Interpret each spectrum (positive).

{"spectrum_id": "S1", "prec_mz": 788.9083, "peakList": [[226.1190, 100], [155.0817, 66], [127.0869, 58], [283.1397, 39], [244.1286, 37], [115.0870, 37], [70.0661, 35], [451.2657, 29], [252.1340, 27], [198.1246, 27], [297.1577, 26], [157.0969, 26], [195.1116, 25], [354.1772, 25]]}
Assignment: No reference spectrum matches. No confident formula. By mass alone: 115.0870 C5H11N2O+, 70.0661 C4H8N+. Commonly read as 70.0661 (proline immonium), though other structures fit. RT = 3.1 min

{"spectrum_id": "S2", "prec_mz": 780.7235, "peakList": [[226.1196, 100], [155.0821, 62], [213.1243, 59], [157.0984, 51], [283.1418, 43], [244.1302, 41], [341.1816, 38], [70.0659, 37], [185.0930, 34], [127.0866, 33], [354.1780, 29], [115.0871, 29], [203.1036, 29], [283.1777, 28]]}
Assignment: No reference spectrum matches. No confident formula. By mass alone: 115.0871 C5H11N2O+, 70.0659 C4H8N+. Commonly read as 70.0659 (proline immonium), though other structures fit. RT = 3.2 min

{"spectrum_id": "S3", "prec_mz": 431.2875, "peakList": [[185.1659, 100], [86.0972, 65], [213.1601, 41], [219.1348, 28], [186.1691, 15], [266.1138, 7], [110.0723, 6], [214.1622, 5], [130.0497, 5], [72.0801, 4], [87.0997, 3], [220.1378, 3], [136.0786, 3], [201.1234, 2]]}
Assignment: Likely formula C20H38N4O6 ([M+H]+, ion C20H39N4O6+). Class: Polypeptides. Estimated probability 0.82. RT = 3.1 min

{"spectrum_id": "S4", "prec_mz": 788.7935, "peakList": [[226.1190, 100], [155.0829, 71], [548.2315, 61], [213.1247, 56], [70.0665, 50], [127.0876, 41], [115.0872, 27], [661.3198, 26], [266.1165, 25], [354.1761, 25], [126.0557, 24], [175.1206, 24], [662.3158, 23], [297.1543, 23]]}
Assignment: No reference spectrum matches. No confident formula. By mass alone: 115.0872 C5H11N2O+, 70.0665 C4H8N+. Commonly read as 70.0665 (proline immonium), though other structures fit. RT = 3.2 min

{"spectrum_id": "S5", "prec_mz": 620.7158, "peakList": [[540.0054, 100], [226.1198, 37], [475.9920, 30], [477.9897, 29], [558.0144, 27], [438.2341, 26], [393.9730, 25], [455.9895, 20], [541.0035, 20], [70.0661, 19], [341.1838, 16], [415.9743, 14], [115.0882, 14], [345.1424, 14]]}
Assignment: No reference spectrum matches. No confident formula. By mass alone: 115.0882 C5H11N2O+, 70.0661 C4H8N+. Commonly read as 70.0661 (proline immonium), though other structures fit. RT = 3.1 min

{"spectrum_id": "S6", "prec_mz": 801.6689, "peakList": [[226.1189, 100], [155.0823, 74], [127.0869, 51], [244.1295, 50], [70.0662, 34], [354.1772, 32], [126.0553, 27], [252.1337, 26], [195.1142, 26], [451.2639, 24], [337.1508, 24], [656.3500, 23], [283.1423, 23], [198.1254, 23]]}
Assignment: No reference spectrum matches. No confident formula. By mass alone: 70.0662 C4H8N+. Commonly read as 70.0662 (proline immonium), though other structures fit. RT = 3.1 min

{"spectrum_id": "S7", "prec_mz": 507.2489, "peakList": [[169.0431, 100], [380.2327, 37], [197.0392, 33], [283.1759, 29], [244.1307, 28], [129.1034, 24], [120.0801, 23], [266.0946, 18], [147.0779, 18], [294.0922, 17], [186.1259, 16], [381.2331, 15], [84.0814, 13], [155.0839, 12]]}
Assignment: Best ion formula, uncertain: C24H35N4O8+. The call may need more than this one scan. Estimated probability 0.74. RT = 3.1 min.
Chance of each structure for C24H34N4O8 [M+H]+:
- CC(C)C(NC(=O)C1CCCN1C(=O)C(N)Cc1ccc(O)cc1)C(=O)NC(CCC(=O)O)C(=O)O (in silico) (13%)
- other (87%)

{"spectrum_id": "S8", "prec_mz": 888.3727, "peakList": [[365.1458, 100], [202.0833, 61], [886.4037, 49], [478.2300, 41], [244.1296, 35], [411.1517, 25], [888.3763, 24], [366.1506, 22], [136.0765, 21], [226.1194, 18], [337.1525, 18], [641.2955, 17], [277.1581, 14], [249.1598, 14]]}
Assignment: Best ion formula, uncertain: C39H54N9O15+. This scan alone may not settle the call. Estimated probability 0.63. RT = 3.1 min

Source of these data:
Species: Homo sapiens
Mass spectrometer: maXis
Time: time point 1
Material: saliva
Treatment: before tooth brushing
Extract: methanol
Title: SEED - Saliva Metabolomics
